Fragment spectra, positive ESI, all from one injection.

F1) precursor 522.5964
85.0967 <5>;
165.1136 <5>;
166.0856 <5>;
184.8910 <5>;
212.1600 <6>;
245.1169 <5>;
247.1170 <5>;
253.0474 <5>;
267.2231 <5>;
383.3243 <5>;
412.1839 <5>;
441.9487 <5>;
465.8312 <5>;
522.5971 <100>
Tentative composition C36H76N+. RT = 533 s

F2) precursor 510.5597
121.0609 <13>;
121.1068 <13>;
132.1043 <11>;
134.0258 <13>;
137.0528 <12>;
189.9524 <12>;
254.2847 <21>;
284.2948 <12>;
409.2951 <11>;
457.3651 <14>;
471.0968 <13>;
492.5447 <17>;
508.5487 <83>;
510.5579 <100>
Tentative composition C34H72NO+. This scan alone may not settle the call. RT = 581 s

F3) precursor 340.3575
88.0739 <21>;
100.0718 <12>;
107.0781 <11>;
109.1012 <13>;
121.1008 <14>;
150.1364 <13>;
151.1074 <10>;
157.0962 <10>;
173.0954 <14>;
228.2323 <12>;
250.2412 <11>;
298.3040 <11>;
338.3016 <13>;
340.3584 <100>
Tentative composition C22H46NO+. This scan alone may not settle the call. RT = 620 s

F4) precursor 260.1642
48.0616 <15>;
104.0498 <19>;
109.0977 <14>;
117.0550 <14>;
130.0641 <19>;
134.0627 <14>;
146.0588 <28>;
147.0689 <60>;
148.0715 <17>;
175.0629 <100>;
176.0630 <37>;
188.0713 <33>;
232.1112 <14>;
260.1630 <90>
Tentatively 2-heptyl-3-hydroxy-4(1H)-Quinolone, CCCCCCCc1nc2ccccc2c(O)c1O or a related isomer (C16H21NO2, [M+H]+). RT = 558 s

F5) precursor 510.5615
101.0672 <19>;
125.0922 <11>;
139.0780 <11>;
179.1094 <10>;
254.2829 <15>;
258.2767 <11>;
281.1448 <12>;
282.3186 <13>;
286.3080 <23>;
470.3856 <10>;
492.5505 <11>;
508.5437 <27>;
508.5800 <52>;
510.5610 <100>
Tentative composition C34H72NO+. RT = 646 s

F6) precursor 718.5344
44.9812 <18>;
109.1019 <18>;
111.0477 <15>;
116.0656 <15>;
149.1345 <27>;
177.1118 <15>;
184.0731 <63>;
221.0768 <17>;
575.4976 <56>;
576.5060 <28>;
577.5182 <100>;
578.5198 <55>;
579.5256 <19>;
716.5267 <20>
Tentative composition C39H77NO8P+. RT = 634 s.
Peaks:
- 109.1019 C8H13+
- 184.0731 C5H15NO4P+
- 576.5060 C33H71NO4P+
- 577.5182 C37H69O4+

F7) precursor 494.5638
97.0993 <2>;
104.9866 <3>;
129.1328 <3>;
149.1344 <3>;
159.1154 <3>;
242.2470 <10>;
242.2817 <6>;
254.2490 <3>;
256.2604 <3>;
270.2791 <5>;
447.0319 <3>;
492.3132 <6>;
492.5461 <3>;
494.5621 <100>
Tentative composition C34H72N+. This scan alone may not settle the call. RT = 675 s

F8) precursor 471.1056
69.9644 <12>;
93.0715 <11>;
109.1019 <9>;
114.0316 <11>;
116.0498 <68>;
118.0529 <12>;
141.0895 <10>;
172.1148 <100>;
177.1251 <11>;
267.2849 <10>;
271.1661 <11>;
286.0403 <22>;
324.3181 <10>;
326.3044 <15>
Low-mass fragments fit 116.0498 C8H6N+, 109.1019 C8H13+. Candidate ion formulas, none certain: C19H23N2O10S+ (54% of fragment height). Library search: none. RT = 577 s

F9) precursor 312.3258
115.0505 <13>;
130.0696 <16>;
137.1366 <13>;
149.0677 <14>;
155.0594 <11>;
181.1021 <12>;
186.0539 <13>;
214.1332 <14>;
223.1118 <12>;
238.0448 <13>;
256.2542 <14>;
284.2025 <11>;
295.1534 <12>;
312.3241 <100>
Tentative composition C20H42NO+. This scan alone may not settle the call. Some main peaks are unassigned, so the spectrum may be mixed. RT = 609 s

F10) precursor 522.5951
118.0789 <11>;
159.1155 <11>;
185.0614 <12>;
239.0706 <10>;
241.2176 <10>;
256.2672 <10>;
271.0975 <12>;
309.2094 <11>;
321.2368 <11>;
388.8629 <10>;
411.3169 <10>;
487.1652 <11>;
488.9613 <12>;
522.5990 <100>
Tentative composition C36H76N+. This scan alone may not settle the call. RT = 502 s

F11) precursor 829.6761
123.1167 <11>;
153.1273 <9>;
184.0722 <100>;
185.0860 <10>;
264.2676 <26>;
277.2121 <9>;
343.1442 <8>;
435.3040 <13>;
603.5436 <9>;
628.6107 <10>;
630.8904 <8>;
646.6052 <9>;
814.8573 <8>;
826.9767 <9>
Tentative composition C47H94N2O7P+. RT = 565 s.
Peaks:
- 123.1167 C9H15+
- 153.1273 C10H17O+
- 184.0722 C5H15NO4P+
- 264.2676 C18H34N+
- 277.2121 C13H29N2O4+

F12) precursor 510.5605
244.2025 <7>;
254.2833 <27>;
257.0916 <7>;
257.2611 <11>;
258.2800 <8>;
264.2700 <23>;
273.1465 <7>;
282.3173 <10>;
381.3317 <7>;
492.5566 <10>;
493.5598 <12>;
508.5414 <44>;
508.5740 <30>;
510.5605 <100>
Tentative composition C34H72NO+. RT = 709 s

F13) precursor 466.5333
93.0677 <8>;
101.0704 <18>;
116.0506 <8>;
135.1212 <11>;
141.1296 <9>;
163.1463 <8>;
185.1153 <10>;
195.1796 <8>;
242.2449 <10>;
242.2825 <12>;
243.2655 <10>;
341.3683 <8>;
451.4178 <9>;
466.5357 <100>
Tentative composition C32H68N+. RT = 664 s

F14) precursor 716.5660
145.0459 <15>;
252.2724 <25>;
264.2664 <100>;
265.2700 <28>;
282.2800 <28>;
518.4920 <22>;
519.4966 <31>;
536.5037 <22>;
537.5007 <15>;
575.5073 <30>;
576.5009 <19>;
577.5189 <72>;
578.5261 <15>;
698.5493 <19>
Tentatively the lipid HexCer 34:1;O3 (C40H77NO9, [M+H]+). RT = 656 s.
Peaks:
- 264.2664 C18H34N+
- 282.2800 C18H36NO+
- 518.4920 C34H64NO2+
- 536.5037 C34H66NO3+
- 537.5007 C38H65O+
- 577.5189 C37H69O4+

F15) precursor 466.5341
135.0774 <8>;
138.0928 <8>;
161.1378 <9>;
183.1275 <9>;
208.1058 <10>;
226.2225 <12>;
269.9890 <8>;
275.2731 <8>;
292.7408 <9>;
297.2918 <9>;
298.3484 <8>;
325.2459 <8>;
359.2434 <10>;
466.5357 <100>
Tentative composition C32H68N+. RT = 533 s

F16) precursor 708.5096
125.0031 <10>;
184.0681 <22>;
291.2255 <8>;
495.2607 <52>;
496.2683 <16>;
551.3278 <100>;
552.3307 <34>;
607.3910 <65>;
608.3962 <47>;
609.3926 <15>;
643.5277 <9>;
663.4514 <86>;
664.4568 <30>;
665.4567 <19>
Losses from the precursor: C2H7N to 663.4514. No formula scored well. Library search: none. RT = 712 s

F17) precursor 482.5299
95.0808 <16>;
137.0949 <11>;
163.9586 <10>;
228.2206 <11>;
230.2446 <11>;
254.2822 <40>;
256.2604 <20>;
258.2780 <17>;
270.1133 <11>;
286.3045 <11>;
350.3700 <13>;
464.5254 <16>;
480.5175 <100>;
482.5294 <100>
Tentative composition C32H68NO+. This scan alone may not settle the call. RT = 606 s

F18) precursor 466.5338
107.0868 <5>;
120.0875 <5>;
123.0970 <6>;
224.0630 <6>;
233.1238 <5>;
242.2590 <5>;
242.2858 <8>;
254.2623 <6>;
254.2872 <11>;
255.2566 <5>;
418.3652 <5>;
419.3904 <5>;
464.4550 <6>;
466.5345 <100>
Tentative composition C32H68N+. RT = 633 s

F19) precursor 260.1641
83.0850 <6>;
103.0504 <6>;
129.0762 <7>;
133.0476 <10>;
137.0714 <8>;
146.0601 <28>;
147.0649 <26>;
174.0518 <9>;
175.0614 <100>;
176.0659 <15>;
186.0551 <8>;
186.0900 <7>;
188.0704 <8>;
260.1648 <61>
Likely 2-heptyl-3-hydroxy-4(1H)-Quinolone, CCCCCCCc1nc2ccccc2c(O)c1O or a close isomer (C16H21NO2, [M+H]+). RT = 590 s.
Peaks:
- 83.0850 C6H11+
- 146.0601 C9H8NO+
- 175.0614 C10H9NO2+•
- 186.0900 C12H12NO+ (C4H10O lost)
- 188.0704 C11H10NO2+ (C5H12 lost)
- 260.1648 C16H22NO2+ (precursor)
Structure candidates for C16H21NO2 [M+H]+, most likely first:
- 2-heptyl-3-hydroxy-4(1H)-Quinolone, CCCCCCCc1nc2ccccc2c(O)c1O, p=43%
- other, p=57%

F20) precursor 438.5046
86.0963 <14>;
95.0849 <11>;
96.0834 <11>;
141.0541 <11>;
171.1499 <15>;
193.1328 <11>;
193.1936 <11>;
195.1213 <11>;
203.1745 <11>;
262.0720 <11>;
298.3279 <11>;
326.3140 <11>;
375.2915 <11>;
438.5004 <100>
Tentative composition C30H64N+. This scan alone may not settle the call. Some main peaks are unassigned, so the spectrum may be mixed. RT = 586 s

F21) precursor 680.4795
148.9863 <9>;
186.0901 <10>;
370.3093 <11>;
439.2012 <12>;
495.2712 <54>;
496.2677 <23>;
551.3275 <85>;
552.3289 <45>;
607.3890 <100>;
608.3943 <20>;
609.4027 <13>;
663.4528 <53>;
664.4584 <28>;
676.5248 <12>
[M+NH4]+ of C42H63O4P, probably Tris(2,4-di-tert-butylphenyl)phosphate, CC(C)(C)c1ccc(OP(=O)(Oc2ccc(C(C)(C)C)cc2C(C)(C)C)Oc2ccc(C(C)(C)C)cc2C(C)(C)C)c(C(C)(C)C)c1. RT = 713 s.
Peaks:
- 370.3093 C25H40NO+
- 439.2012 C26H32O4P+
- 551.3275 C34H48O4P+
- 607.3890 C38H56O4P+ (C4H11N lost)
- 609.4027 C38H58O4P+ (C4H9N lost)
- 663.4528 C42H64O4P+ (NH3 lost)
- 664.4584 C42H65O4P+•
Structure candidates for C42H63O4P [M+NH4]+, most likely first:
- Tris(2,4-di-tert-butylphenyl)phosphate, CC(C)(C)c1ccc(OP(=O)(Oc2ccc(C(C)(C)C)cc2C(C)(C)C)Oc2ccc(C(C)(C)C)cc2C(C)(C)C)c(C(C)(C)C)c1, p=82%
- other, p=18%

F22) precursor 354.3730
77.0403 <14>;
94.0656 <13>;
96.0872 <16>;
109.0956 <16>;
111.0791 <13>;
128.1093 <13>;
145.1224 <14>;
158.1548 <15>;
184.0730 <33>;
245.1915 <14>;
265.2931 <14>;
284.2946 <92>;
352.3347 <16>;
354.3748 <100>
Low-mass fragments fit 158.1548 C9H20NO+, 94.0656 C6H8N+. No formula scored well. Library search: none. RT = 626 s

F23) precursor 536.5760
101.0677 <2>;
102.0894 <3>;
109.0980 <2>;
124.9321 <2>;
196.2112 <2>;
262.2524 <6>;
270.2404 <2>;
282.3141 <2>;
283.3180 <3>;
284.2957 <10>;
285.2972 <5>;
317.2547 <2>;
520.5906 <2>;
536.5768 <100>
Tentative composition C36H74NO+. RT = 713 s

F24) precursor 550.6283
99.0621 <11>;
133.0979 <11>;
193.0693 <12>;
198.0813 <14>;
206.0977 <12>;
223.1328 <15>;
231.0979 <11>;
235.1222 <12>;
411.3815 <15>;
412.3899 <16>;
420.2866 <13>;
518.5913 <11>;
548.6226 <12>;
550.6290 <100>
Tentative composition C38H80N+. Some main peaks are unassigned, so the spectrum may be mixed. RT = 573 s

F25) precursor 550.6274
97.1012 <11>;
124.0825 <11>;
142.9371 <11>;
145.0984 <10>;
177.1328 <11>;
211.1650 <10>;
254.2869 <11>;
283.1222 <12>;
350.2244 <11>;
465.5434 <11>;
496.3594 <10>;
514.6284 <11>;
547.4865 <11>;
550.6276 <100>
Tentative composition C38H80N+. This scan alone may not settle the call. RT = 708 s

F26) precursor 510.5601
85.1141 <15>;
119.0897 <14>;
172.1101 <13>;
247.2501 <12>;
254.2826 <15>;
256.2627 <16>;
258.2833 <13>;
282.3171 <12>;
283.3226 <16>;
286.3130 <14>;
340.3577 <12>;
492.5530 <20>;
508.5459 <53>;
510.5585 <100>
Tentative composition C34H72NO+. RT = 613 s

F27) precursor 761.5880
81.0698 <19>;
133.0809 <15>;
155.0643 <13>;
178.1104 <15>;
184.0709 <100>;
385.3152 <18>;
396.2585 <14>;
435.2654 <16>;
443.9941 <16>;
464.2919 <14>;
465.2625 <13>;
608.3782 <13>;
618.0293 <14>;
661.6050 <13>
Tentative composition C42H83NO8P+. The selected precursor is its M+1 isotope peak. RT = 495 s

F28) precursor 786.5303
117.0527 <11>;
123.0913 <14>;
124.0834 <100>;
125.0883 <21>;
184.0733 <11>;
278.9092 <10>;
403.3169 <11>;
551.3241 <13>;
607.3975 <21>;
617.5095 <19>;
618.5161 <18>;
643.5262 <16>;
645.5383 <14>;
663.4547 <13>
Tentative composition C42H77NO10P+. Some main peaks are unassigned, so the spectrum may be mixed. RT = 713 s

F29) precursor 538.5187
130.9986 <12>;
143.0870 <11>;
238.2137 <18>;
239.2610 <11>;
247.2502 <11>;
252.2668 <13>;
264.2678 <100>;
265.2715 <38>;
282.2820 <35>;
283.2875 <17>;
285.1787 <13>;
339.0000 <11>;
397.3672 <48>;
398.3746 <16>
Likely formula C34H67NO3 ([M+H]+, ion C34H68NO3+). RT = 532 s.
Peaks:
- 252.2668 C17H34N+
- 264.2678 C18H34N+
- 397.3672 C25H49O3+

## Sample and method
Source: Pseudomonas aeruginosa
Mass spectrometer: maXis
Sample: treatment: bicarbonate; strain: PAO1
Dataset: Bicarbonate and Pseudomonas 3D
Tags: 3D Microbial culture
